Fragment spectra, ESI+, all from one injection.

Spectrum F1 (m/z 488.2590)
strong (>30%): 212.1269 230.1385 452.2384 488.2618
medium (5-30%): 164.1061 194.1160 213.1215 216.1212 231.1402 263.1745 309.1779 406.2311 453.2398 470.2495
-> C22H38N3O9+; most likely C22H37N3O9 as [M+H]+. No structure assigned. Observed at 211 s.
Possible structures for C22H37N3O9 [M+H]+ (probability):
CC(C)CC(NCC(=O)C(O)C(O)C(O)CO)C(=O)N1CCCC1C(=O)N1CCCC1C(=O)O (in silico): 0.11
CCC(C)C(NCC(=O)C(O)C(O)C(O)CO)C(=O)N1CCCC1C(=O)N1CCCC1C(=O)O (in silico): 0.05
none of these: 0.84
Assigned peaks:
164.1061 C10H14NO+
194.1160 C11H16NO2+
212.1269 C11H18NO3+
213.1215 C10H17N2O3+
216.1212 C10H18NO4+
230.1385 C11H20NO4+
263.1745 C15H23N2O2+
406.2311 C21H32N3O5+ (CH6O4 lost)
452.2384 C22H34N3O7+ (2 H2O lost)
470.2495 C22H36N3O8+ (H2O lost)
488.2618 C22H38N3O9+ precursor

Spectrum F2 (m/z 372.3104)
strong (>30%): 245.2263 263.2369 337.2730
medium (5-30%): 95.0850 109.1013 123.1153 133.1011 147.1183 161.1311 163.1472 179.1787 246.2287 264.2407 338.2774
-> C21H42NO4+; most likely C21H38O4 as [M+NH4]+. No structure assigned. Observed at 568 s.
Assigned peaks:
95.0850 C7H11+
109.1013 C8H13+
133.1011 C10H13+
161.1311 C12H17+
163.1472 C12H19+
179.1787 C13H23+
245.2263 C18H29+
263.2369 C18H31O+
337.2730 C21H37O3+ (H2O + NH3 lost)

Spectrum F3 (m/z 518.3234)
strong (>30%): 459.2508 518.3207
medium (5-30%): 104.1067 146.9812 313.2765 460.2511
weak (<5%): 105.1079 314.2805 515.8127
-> Ion formula C24H50NNaO7P+; adduct and structure open. Observed at 477 s.

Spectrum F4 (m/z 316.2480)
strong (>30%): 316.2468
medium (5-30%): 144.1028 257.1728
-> Ion formula C17H34NO4+; adduct and structure open. Class: Fatty Acyls. Observed at 368 s.
Assigned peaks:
257.1728 C14H25O4+ (C3H9N lost)
316.2468 C17H34NO4+ precursor

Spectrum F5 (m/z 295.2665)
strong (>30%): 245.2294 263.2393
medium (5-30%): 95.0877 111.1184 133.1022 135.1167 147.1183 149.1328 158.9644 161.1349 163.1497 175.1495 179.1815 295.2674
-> Mass differences fit CH4O to 263.2393. No confident formula. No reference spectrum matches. Observed at 579 s.

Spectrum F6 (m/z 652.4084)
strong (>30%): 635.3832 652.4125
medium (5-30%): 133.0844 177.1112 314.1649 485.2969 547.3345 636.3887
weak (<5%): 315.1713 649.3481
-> Likely HO-PEG14-OH, OCCOCCOCCOCCOCCOCCOCCOCCOCCOCCOCCOCCOCCOCCO (C28H58O15, [M+NH4]+). Observed at 257 s.
Possible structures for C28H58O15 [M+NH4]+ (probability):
HO-PEG14-OH, OCCOCCOCCOCCOCCOCCOCCOCCOCCOCCOCCOCCOCCOCCO: 0.77
none of these: 0.23
Assigned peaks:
133.0844 C6H13O3+ from *CCOCCOCCO
177.1112 C8H17O4+ from *CCOCCOCCOCCO
314.1649 C23H22O+•
635.3832 C28H59O15+ (NH3 lost)
652.4125 C28H62NO15+ precursor

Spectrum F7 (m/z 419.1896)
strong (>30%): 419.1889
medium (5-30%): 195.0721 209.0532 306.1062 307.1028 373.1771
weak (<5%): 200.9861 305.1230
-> C18H28N4NaO6+; most likely C18H28N4O6 as [M+Na]+. No structure assigned. Class: Polypeptides. Another ion of the same compound would help confirm this. Observed at 228 s.
Assigned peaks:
209.0532 C7H10N2NaO4+
419.1889 C18H28N4NaO6+ precursor

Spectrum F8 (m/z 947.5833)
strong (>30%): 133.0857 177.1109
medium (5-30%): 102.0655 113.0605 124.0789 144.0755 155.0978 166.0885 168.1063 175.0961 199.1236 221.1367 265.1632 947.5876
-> Fragments with one fitting formula: 144.0755 C5H10N3O2+, 113.0605 C6H9O2+. No confident formula. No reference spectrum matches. Observed at 353 s.

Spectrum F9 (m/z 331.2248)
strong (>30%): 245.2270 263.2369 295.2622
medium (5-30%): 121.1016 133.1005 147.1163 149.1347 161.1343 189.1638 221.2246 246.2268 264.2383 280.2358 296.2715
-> Fragments with one fitting formula: 147.1163 C11H15+, 133.1005 C10H13+, 121.1016 C9H13+. No confident formula. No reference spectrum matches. Observed at 592 s.

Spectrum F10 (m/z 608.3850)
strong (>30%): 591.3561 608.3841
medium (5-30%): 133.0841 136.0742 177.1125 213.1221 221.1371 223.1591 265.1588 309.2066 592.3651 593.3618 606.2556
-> Tentatively HO-PEG13-OH, OCCOCCOCCOCCOCCOCCOCCOCCOCCOCCOCCOCCOCCO (C26H54O14, [M+NH4]+). Class: Organooxygen compounds. Observed at 252 s.
Possible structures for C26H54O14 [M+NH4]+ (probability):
HO-PEG13-OH, OCCOCCOCCOCCOCCOCCOCCOCCOCCOCCOCCOCCOCCO: 0.65
none of these: 0.35
Assigned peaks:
177.1125 C8H17O4+
221.1371 C10H21O5+
265.1588 C19H21O+
309.2066 C18H29O4+
591.3561 C26H55O14+ (NH3 lost)
608.3841 C26H58NO14+ precursor

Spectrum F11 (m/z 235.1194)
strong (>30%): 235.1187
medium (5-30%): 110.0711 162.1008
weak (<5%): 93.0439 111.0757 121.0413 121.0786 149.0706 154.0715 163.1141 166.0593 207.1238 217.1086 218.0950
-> Ion formula probably C11H15N4O2+. This spectrum alone may not be enough to confirm it. Observed at 31 s.
Possible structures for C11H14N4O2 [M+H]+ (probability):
Cyclo(his-pro), O=C1C(Cc2cnc[nH]2)N=C(O)C2CCCN12: 0.55
none of these: 0.45
Assigned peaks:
93.0439 C5H5N2+
110.0711 C5H8N3+
149.0706 C8H9N2O+ (C3H6N2O lost)
207.1238 C10H15N4O+ (CO lost)
217.1086 C11H13N4O+ (H2O lost)
235.1187 C11H15N4O2+ precursor

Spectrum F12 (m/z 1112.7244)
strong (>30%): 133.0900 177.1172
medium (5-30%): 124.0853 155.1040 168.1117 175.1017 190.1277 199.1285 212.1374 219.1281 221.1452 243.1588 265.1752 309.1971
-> No confident formula. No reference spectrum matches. Observed at 359 s.

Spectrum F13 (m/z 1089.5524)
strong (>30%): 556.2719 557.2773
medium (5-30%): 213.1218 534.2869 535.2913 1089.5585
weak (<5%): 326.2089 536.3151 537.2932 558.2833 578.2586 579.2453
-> Ion formula probably C52H78N10NaO14+. Another ion of the same compound would help confirm this. Much of the strong signal is not assigned to this ion. Observed at 240 s.

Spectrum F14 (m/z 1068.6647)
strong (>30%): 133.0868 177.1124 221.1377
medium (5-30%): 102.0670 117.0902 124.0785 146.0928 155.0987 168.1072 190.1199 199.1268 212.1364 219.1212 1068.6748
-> No confident formula. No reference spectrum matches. Observed at 358 s.

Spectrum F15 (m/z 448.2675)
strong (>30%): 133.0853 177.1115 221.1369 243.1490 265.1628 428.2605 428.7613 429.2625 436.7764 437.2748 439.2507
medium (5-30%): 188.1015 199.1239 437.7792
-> Mass differences fit HF to 428.2605. No confident formula. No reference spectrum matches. Observed at 277 s.

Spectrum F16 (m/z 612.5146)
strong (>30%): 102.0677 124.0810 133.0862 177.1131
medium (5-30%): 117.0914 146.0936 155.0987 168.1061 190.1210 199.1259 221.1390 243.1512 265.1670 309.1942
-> Fragments with one fitting formula: 133.0862 C6H13O3+, 117.0914 C6H13O2+. Often a marker: 133.0862 (polyethylene glycol unit); isomers are possible. No confident formula. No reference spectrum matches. Observed at 366 s.

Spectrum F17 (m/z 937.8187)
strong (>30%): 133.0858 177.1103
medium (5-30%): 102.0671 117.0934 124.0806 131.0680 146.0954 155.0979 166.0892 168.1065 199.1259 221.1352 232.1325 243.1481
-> No confident formula. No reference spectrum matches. Observed at 354 s.

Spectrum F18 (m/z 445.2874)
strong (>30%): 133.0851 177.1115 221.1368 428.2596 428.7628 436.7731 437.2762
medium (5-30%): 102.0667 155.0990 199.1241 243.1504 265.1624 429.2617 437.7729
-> Mass differences fit NH3 to 428.2596. No confident formula. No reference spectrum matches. Observed at 277 s.

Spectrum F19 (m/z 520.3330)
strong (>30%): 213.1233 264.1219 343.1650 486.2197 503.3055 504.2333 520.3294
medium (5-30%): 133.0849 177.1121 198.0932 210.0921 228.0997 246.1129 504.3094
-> Ion formula C22H50NO12+; adduct and structure open. Class: Organooxygen compounds. A better scan would help confirm this. Observed at 242 s.
Assigned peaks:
133.0849 C6H13O3+
177.1121 C8H17O4+
210.0921 C14H12NO+
228.0997 C14H14NO2+
246.1129 C14H16NO3+
264.1219 C14H18NO4+
503.3055 C22H47O12+ (NH3 lost)
520.3294 C22H50NO12+ precursor

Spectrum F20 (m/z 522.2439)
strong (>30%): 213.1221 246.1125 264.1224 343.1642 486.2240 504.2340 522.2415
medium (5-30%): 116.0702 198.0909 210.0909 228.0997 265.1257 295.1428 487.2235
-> C25H36N3O9+; most likely C25H35N3O9 as [M+H]+. No structure assigned. Class: Carboxylic acids and derivatives. Observed at 234 s.
Possible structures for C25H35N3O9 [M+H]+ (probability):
O=C(CNC(Cc1ccccc1)C(=O)N1CCCC1C(=O)N1CCCC1C(=O)O)C(O)C(O)C(O)CO (in silico): 0.14
O=C(O)C1CCCN1C(=O)C1CCCN1C(=O)C(Cc1ccccc1)NCC1(O)OC(CO)C(O)C1O (in silico): 0.04
none of these: 0.82
Assigned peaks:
116.0702 C5H10NO2+
198.0909 C13H12NO+
210.0909 C14H12NO+
213.1221 C10H17N2O3+
228.0997 C14H14NO2+
246.1125 C14H16NO3+
264.1224 C14H18NO4+
295.1428 C18H19N2O2+
343.1642 C19H23N2O4+
486.2240 C25H32N3O7+ (2 H2O lost)
504.2340 C25H34N3O8+ (H2O lost)
522.2415 C25H36N3O9+ precursor

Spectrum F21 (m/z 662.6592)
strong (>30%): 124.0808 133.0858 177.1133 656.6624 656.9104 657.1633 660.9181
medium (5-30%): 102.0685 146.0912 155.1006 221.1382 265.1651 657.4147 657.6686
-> Fragments with one fitting formula: 146.0912 C5H12N3O2+. No confident formula. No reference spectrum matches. Observed at 338 s.

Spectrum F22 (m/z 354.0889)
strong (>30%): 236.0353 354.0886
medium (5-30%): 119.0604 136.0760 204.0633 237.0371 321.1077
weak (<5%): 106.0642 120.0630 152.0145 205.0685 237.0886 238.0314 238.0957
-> Likely Cc1c(OCC(F)(F)F)ccnc1CSc1nc2ccccc2[nH]1 (C16H14F3N3OS, [M+H]+). Class: Benzimidazoles. Observed at 312 s.
Possible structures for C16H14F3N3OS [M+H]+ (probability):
Cc1c(OCC(F)(F)F)ccnc1CSc1nc2ccccc2[nH]1: 0.81
none of these: 0.19
Assigned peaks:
106.0642 C7H8N+
136.0760 C8H10NO+
205.0685 C12H13OS+
236.0353 C9H9F3NOS+ from *SCc1nccc(OCC(F)(F)F)c1C
321.1077 C16H14F3N3O+•
354.0886 C16H15F3N3OS+ precursor

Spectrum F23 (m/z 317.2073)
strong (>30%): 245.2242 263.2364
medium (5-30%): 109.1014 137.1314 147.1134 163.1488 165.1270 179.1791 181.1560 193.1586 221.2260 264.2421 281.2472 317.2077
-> Fragments with one fitting formula: 163.1488 C12H19+, 109.1014 C8H13+. No confident formula. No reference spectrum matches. Observed at 507 s.

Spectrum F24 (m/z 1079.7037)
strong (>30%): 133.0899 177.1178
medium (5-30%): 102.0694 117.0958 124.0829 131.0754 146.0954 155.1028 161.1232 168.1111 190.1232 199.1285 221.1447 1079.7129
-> Fragments with one fitting formula: 146.0954 C10H12N+. No confident formula. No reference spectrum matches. Observed at 359 s.

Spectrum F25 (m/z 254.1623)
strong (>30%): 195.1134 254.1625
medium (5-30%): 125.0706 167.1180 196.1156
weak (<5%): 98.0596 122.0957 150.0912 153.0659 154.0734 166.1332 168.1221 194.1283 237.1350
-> Tentatively Verpacamide A, NC(N)=NCCCC1NC(=O)C2CCCN2C1=O or a related isomer (C11H19N5O2, [M+H]+). Class: Carboxylic acids and derivatives. Observed at 57 s.
Possible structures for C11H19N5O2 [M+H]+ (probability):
Verpacamide A, NC(N)=NCCCC1NC(=O)C2CCCN2C1=O: 0.58
none of these: 0.42
Assigned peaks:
98.0596 C5H8NO+
125.0706 C6H9N2O+
167.1180 C9H15N2O+ (C2H5N3O lost)
194.1283 C10H16N3O+ (CH4N2O lost)
195.1134 C10H15N2O2+ (CH5N3 lost)
237.1350 C11H17N4O2+ (NH3 lost)
254.1625 C11H20N5O2+ precursor

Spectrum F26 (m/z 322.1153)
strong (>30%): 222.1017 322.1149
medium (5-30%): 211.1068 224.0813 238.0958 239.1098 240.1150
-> C16H15F3N3O+; most likely C16H14F3N3O as [M+H]+. No structure assigned. Observed at 272 s.
Assigned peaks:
224.0813 C13H10N3O+ (C3H5F3 lost)
322.1149 C16H15F3N3O+ precursor

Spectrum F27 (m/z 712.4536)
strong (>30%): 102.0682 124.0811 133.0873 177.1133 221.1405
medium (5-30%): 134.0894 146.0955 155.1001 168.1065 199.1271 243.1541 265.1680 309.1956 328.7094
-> Fragments with one fitting formula: 146.0955 C10H12N+. No confident formula. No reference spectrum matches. Observed at 364 s.

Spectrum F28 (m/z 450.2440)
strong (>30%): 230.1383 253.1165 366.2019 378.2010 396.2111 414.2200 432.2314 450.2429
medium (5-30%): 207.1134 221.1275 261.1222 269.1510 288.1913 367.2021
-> Mass differences fit H2O to 432.2314, 2 H2O to 414.2200, 3 H2O to 396.2111, C6H10O5 to 288.1913. No confident formula. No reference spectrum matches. Observed at 211 s.

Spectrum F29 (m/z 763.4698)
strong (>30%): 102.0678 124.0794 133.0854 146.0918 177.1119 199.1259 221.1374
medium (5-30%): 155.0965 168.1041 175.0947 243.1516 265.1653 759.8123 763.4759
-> Ion formula probably C35H71O17+. Observed at 365 s.
Possible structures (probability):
COCCOCCOCCOCCOCCOCCOCCOCCOCCOCCOCCOCCOCCOCCOCCOCCOCCO as [M+H-H2O]+: 0.15
C=CCOCCOCCOCCOCCOCCOCCOCCOCCOCCOCCOCCOCCOCCOCCOCCOCCO as [M+H]+: 0.06
CC(C)(C)OC(=O)CCOCCOCCOCCOCCOCCOCCOCCOCCOCCOCCOCCOCCOCCOCCO as [M+H]+: 0.05
none of these: 0.74
Assigned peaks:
133.0854 C6H13O3+
177.1119 C8H17O4+
221.1374 C10H21O5+
265.1653 C12H25O6+

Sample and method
Species: Homo sapiens
MS platform: maXis
Study design: Fecal samples from people with cystic fibrosis were profiled by LC-MS for GNPS analysis.
Material: feces
Clinical group: cystic fibrosis
Project: CF Fecal study
